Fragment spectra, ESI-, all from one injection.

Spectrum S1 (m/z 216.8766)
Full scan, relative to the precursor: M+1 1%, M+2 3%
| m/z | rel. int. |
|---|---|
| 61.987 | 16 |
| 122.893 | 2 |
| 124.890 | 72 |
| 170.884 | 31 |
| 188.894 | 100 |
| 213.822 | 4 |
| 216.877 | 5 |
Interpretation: Reads as inorganic or metal-containing ion. Observed at 794 s. Collision energy 30.

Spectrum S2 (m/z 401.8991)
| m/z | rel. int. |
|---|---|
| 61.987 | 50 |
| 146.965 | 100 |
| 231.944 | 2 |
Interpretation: Reads as salt cluster ion (N5O15Na4-). Observed at 794 s. Collision energy 30.

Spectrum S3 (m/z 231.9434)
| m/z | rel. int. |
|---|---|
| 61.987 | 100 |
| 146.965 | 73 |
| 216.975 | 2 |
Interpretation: Reads as salt cluster ion (N3O9Na2-). Observed at 794 s. Collision energy 30.

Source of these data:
Organism: Arabidopsis thaliana
Mass spectrometer: Thermo Q Exactive HF hybrid Orbitrap
Preparation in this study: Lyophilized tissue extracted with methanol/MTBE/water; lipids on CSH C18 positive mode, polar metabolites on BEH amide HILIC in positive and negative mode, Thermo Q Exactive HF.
Method: HILIC amide, negative mode
Material: plant tissue
Title: Arabidopsis Nit1 knockout metabolomics
